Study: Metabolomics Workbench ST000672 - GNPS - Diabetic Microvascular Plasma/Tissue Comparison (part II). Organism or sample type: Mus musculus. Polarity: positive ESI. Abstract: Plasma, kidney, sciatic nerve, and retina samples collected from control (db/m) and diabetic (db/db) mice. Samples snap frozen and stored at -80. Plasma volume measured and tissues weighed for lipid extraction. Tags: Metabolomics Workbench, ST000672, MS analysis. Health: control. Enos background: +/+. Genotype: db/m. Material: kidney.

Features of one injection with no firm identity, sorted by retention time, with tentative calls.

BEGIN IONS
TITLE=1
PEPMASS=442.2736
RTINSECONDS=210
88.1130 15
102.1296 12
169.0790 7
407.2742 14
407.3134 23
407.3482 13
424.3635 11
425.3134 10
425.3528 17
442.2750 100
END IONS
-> Low-mass fragments fit 88.1130 C5H14N+.

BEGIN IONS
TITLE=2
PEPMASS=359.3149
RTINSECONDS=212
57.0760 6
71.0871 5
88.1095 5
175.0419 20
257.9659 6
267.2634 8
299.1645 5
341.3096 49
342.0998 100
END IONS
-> The ion is C21H43O4+. This scan alone may not settle the call.

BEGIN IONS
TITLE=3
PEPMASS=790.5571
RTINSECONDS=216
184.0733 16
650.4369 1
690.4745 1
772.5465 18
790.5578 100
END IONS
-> Tentative composition C42H81NO10P+. Class: Glycerophospholipids. Estimated probability 0.90.
Annotated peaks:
  790.5578 C42H81NO10P+ precursor
  772.5465 C42H79NO9P+ loss of H2O
  690.4745 C36H69NO9P+
  650.4369 C33H65NO9P+

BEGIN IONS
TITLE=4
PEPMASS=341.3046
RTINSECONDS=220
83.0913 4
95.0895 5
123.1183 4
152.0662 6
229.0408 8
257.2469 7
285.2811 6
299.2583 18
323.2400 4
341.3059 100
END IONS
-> Tentative composition C21H41O3+.

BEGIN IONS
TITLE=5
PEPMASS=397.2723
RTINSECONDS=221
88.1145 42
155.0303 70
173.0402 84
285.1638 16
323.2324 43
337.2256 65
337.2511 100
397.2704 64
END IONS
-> Tentative composition C21H42KO4+. Another ion of the same compound would help confirm this.

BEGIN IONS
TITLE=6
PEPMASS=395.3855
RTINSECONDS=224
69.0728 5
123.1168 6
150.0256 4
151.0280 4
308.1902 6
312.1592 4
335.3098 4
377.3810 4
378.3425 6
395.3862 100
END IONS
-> Tentative composition C26H51O2+. This scan alone may not settle the call.

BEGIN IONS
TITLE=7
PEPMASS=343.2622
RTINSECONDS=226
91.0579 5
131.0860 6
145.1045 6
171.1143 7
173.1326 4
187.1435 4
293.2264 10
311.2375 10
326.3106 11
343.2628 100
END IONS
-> Tentative composition C23H35O2+.

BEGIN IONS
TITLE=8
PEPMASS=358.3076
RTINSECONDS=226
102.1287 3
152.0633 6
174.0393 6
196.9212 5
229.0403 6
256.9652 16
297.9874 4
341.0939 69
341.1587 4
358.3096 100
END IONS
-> The ion is C22H41NNaO+. Another ion of the same compound would help confirm this.

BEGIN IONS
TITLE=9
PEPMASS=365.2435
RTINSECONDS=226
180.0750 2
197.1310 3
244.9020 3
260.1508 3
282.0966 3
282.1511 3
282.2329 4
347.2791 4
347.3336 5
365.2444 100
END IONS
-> Tentative composition C23H34NaO2+. Another ion of the same compound would help confirm this.

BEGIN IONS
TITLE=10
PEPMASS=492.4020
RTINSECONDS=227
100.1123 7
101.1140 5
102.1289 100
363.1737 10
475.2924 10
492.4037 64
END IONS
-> Tentative composition C30H54NO4+. This scan alone may not settle the call. Estimated probability 0.72.
Annotated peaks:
  492.4037 C30H54NO4+ precursor
  102.1289 C6H16N+
  100.1123 C6H14N+

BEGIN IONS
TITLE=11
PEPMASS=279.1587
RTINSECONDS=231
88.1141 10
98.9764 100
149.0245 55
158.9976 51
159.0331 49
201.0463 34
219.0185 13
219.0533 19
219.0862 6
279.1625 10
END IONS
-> Reads as calcium adduct ion (CaC10H27N2O4+). Estimated probability 0.73.

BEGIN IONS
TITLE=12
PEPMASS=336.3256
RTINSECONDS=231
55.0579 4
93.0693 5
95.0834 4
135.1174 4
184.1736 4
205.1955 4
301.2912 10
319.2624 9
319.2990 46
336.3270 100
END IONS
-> Tentative composition C22H42NO+. Estimated probability 0.88.
Annotated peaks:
  336.3270 C22H42NO+ precursor
  319.2990 C22H39O+ loss of NH3
  301.2912 C22H37+ loss of H2O + NH3
  205.1955 C15H25+
  135.1174 C10H15+
  93.0693 C7H9+

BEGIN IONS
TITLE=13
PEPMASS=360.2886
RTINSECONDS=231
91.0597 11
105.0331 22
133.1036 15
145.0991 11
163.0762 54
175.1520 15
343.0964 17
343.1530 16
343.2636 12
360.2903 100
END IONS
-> Tentative composition C23H38NO2+.

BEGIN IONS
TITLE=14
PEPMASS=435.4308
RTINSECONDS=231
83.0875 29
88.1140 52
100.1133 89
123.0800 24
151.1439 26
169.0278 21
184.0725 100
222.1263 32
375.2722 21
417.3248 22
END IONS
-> Low-mass fragments fit 100.1133 C6H14N+.

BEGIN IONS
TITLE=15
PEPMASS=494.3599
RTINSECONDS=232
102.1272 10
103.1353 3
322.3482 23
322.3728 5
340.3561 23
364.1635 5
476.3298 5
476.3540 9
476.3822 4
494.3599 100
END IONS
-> Probably LPE O-20:1, C25H52NO6P, as [M+H]+. Estimated probability 0.86.
Annotated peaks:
  494.3599 C25H53NO6P+ precursor
  476.3540 C25H51NO5P+ loss of H2O
  340.3561 C22H46NO+
  322.3482 C22H44N+
  102.1272 C6H16N+

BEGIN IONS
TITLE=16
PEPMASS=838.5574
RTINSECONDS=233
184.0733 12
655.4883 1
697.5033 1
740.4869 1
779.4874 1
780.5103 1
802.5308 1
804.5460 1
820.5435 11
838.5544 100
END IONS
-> Ion C46H81NO10P+, likely [M+H]+ of C46H80NO10P; structure open. Class: Glycerophospholipids. Estimated probability 0.77.
Annotated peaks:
  838.5544 C46H81NO10P+ precursor
  820.5435 C46H79NO9P+ loss of H2O
  779.4874 C43H72O10P+ loss of C3H9N
  740.4869 C40H71NO9P+ loss of C6H10O

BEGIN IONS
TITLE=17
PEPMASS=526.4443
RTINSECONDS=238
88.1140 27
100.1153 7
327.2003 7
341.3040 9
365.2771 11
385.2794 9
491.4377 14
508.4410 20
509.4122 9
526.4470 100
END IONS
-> Tentative composition C31H60NO5+.

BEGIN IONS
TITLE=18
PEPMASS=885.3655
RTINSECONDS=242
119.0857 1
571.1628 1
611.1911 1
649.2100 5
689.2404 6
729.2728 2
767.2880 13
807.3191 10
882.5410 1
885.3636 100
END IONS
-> Mass differences fit C6H6 to 807.3191. Low-mass fragments fit 119.0857 C9H11+.

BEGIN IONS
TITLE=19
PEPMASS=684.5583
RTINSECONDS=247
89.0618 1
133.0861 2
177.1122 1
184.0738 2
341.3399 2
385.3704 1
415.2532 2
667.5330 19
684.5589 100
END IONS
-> Tentatively CCCCCCCCCCCCCCCCCCOCCOCCOCCOCCOCCOCCOCCOCCOCCO or a related isomer (C36H74O10, [M+NH4]+). Class: Organooxygen compounds. Estimated probability 0.53.
Chance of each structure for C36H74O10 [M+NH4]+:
  CCCCCCCCCCCCCCCCCCOCCOCCOCCOCCOCCOCCOCCOCCOCCO: 0.53
  none of these: 0.47
Annotated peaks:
  684.5589 C36H78NO10+ precursor
  667.5330 C36H75O10+ loss of NH3
  415.2532 C18H39O10+
  341.3399 C22H45O2+

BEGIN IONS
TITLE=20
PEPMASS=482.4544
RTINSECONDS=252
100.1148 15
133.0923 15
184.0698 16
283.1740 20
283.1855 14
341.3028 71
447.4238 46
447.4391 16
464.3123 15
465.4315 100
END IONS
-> Ion C30H60NO3+, likely [M+NH4]+ of C30H56O3; structure open. This scan alone may not settle the call. Estimated probability 0.75.
Chance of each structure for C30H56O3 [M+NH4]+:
  4-hydroxy-5-methyl-3-[(Z)-pentacos-16-enyl]oxolan-2-one, CCCCCCCCC=CCCCCCCCCCCCCCCCC1C(=O)OC(C)C1O: 0.15
  O=C1CCCCCCCCCCCCCCCCCCCCCCCCC(=O)OCCCC1 (in silico): 0.06
  3-hexacosyloxolane-2,5-dione, CCCCCCCCCCCCCCCCCCCCCCCCCCC1CC(=O)OC1=O: 0.03
  none of these: 0.76
Annotated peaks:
  465.4315 C30H57O3+ loss of NH3
  447.4238 C30H55O2+ loss of H2O + NH3
  341.3028 C21H41O3+

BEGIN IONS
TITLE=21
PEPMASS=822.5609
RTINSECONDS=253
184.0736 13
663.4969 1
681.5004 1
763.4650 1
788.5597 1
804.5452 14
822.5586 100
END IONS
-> Tentative composition C46H81NO9P+.

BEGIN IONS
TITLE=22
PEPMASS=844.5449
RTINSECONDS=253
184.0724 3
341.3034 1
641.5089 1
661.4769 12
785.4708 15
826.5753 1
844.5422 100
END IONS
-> Probably PC 38:6;O, C46H80NO9P, as [M+Na]+. Estimated probability 0.78.
Annotated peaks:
  844.5422 C46H80NNaO9P+ precursor
  785.4708 C43H71NaO9P+ loss of C3H9N
  341.3034 C21H41O3+

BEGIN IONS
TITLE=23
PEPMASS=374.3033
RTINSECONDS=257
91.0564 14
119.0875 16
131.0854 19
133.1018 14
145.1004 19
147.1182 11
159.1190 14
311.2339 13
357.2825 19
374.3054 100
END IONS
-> Tentative composition C24H40NO2+.

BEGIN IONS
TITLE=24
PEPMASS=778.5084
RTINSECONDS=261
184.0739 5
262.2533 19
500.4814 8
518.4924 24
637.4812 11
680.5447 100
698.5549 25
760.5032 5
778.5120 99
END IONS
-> A weak lead: SHexCer 34:2;O2, C40H75NO11S, [M+H]+. Estimated probability 0.60.
Annotated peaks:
  778.5120 C40H76NO11S+ precursor
  760.5032 C40H74NO10S+ loss of H2O
  698.5549 C40H76NO8+ loss of SO3
  680.5447 C40H74NO7+ loss of H2O4S
  518.4924 C34H64NO2+
  500.4814 C34H62NO+
  262.2533 C18H32N+

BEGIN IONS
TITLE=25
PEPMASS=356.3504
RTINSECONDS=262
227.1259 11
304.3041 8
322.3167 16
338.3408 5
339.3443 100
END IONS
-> Tentative composition C22H46NO2+. Some main peaks are unassigned, so the spectrum may be mixed.

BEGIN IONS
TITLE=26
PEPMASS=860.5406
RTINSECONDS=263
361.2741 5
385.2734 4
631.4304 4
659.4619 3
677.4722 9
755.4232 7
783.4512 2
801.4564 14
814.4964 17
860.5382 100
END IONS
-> The ion is C48H79NO10P+. Class: Glycerophospholipids. This scan alone may not settle the call. Estimated probability 0.94.
Annotated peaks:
  860.5382 C48H79NO10P+ precursor
  814.4964 C46H73NO9P+ loss of C2H6O
  361.2741 C23H37O3+

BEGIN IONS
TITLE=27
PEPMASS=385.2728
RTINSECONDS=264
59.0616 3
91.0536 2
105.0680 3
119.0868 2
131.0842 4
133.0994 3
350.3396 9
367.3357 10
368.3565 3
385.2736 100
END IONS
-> Tentative composition C23H38NaO3+. This spectrum alone may not be enough to confirm it.

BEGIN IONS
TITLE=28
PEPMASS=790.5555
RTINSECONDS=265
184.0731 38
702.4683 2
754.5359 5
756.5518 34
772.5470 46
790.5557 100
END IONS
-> Tentative composition C42H81NO10P+. Estimated probability 0.69.
Annotated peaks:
  790.5557 C42H81NO10P+ precursor
  772.5470 C42H79NO9P+ loss of H2O
  754.5359 C42H77NO8P+ loss of 2 H2O
  702.4683 C37H69NO9P+ loss of C5H12O

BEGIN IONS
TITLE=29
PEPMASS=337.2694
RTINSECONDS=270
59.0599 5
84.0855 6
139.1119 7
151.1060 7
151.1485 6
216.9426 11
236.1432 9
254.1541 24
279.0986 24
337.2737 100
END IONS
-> Low-mass fragments fit 151.1485 C11H19+, 59.0599 C2H7N2+.

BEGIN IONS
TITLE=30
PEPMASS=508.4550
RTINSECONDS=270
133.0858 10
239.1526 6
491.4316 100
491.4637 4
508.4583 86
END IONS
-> Tentatively 2-[2-[2-[2-(2-octadecoxyethoxy)ethoxy]ethoxy]ethoxy]ethanol, CCCCCCCCCCCCCCCCCCOCCOCCOCCOCCOCCO or a related isomer (C28H58O6, [M+NH4]+). Class: Organooxygen compounds. Estimated probability 0.54.
Chance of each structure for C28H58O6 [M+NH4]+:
  2-[2-[2-[2-(2-octadecoxyethoxy)ethoxy]ethoxy]ethoxy]ethanol, CCCCCCCCCCCCCCCCCCOCCOCCOCCOCCOCCO: 0.54
  CC(C)CCCCCCCCCCCCCCCOCCOCCOCCOCCOCCO: 0.03
  none of these: 0.43
Annotated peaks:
  508.4583 C28H62NO6+ precursor
  491.4316 C28H59O6+ loss of NH3
